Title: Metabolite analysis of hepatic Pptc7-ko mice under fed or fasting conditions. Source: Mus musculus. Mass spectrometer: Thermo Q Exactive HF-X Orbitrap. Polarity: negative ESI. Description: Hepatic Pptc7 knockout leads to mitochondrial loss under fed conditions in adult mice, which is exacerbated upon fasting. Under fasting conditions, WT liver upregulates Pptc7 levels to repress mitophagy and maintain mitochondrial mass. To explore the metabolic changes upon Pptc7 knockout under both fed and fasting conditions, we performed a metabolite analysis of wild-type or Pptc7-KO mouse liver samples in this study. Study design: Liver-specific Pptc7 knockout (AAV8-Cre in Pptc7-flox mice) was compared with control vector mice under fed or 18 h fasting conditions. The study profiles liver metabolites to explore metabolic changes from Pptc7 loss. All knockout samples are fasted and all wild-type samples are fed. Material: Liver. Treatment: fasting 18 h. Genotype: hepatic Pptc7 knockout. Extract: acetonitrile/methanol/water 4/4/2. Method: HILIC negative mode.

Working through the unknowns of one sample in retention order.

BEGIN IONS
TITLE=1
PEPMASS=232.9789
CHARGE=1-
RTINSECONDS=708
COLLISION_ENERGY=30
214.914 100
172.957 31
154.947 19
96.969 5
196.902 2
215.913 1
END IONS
Reads as inorganic or metal-containing ion. The spectrum may be mixed.

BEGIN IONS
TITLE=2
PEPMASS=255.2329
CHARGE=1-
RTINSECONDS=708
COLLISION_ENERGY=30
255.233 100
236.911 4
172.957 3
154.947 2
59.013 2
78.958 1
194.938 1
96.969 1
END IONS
Best ion formula, uncertain: C16H31O2-.

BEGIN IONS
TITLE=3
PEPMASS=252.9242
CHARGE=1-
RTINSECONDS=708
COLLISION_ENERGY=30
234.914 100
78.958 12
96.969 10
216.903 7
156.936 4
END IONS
Reads as inorganic or metal-containing ion.

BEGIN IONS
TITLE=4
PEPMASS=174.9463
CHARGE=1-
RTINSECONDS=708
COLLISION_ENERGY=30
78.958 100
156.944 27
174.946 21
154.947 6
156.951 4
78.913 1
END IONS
Reads as inorganic or metal-containing ion.

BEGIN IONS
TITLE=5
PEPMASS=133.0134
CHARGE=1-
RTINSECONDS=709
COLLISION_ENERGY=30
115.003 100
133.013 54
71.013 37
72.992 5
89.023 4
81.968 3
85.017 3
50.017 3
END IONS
[M-H]- of C4H6O5; probably Malic acid, O=C(O)CC(O)C(=O)O or a near isomer.
Assigned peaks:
- 71.013 = C3H3O2-
- 72.992 = C2HO3-
- 89.023 = C3H5O3-
- 115.003 = C4H3O4-
- 133.013 = C4H5O5- (precursor)
Chance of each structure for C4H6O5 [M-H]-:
- Malic acid, O=C(O)CC(O)C(=O)O: 36%
- 2,3-dihydroxy-4-oxobutanoic acid, O=CC(O)C(O)C(=O)O: 9%
- 2,4,4-trihydroxybut-3-enoic acid, O=C(O)C(O)C=C(O)O: 8%
- 3,4,4-trihydroxybut-2-enoic acid, O=C(O)C=C(O)C(O)O: 4%
- other: 43%

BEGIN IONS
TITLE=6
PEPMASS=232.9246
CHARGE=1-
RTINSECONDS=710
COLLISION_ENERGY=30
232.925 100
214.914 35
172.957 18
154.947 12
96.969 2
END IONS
Reads as inorganic or metal-containing ion.

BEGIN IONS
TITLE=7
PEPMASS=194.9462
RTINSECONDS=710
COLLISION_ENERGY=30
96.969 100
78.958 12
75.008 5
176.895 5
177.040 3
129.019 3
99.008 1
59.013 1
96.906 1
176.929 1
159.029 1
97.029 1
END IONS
Probably not a sample metabolite as such: salt cluster ion, C2H5O6PK-.

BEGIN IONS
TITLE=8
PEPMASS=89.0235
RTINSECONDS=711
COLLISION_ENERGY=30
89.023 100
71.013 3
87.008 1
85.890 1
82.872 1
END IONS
Ion C3H5O3-, likely [M-H]- of C3H6O3; structure open.

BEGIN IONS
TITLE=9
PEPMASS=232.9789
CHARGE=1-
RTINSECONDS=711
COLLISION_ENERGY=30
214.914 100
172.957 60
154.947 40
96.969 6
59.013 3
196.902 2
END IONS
Reads as inorganic or metal-containing ion. The spectrum may be mixed.

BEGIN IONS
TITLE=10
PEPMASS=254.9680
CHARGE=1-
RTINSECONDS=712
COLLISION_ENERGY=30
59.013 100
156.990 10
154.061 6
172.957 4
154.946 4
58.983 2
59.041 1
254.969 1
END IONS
Probably not a sample metabolite as such: salt cluster ion, C6H9O6K2-. The spectrum may be mixed.

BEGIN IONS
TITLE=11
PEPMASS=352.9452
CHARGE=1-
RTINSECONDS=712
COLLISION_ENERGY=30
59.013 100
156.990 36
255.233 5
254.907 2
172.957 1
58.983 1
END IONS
Probably not a sample metabolite as such: salt cluster ion, C6H12O10PK2-.

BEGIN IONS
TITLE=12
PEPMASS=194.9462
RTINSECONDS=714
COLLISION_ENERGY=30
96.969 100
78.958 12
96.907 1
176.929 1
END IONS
Reads as inorganic or metal-containing ion. This scan alone may not settle the call.

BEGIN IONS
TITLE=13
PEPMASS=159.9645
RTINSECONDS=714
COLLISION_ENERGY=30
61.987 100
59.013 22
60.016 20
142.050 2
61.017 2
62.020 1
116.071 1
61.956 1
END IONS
Probably not a sample metabolite as such: salt cluster ion, C2H3NO5K-.

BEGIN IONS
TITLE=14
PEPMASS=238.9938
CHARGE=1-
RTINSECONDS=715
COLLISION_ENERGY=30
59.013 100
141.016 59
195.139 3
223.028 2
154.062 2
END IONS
Probably not a sample metabolite as such: salt cluster ion, C4H9O8PNa-.

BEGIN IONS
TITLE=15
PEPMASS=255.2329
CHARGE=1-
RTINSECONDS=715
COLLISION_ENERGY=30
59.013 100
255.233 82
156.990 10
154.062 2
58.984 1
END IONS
Ion C16H31O2-, likely [M-H]- of C16H32O2; structure open. The spectrum may be mixed.
Assigned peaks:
- 59.013 = C2H3O2-
- 255.233 = C16H31O2- (precursor)
Chance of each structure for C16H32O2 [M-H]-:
- Tetradecyl acetate, CCCCCCCCCCCCCCOC(C)=O: 26%
- tetradecan-2-yl acetate, CCCCCCCCCCCCC(C)OC(C)=O: 5%
- tetradecan-7-yl acetate, CCCCCCCC(CCCCCC)OC(C)=O: 3%
- other: 66%

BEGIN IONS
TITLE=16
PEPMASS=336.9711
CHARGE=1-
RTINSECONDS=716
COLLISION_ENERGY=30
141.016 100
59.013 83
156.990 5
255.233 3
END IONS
Probably not a sample metabolite as such: salt cluster ion, C8H12O8NaK2-.

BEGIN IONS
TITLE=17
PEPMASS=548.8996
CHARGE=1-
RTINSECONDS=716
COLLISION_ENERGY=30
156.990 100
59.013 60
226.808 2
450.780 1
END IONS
Probably not a sample metabolite as such: salt cluster ion, C6H8O14F6P2Na3-.

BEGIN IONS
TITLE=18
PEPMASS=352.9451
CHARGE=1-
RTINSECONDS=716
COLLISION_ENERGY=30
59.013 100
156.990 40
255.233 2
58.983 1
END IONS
Probably not a sample metabolite as such: salt cluster ion, C6H12O10PK2-.

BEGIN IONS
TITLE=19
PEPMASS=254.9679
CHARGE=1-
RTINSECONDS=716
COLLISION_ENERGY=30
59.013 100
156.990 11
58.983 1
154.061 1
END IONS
Probably not a sample metabolite as such: salt cluster ion, C6H9O6K2-.

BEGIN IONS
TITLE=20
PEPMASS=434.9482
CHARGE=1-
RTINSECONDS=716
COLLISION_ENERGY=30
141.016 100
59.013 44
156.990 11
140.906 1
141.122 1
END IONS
Probably not a sample metabolite as such: salt cluster ion, C8H15O12PNaK2-.

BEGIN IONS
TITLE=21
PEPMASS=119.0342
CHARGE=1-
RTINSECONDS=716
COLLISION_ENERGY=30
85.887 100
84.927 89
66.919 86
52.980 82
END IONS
Best ion formula, uncertain: C4H7O4-. This ion alone may not settle the call. Much of the strong signal is not assigned to this ion.

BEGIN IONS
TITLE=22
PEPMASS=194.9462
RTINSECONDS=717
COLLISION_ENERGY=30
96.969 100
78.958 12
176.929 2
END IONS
Reads as inorganic or metal-containing ion. This scan alone may not settle the call.
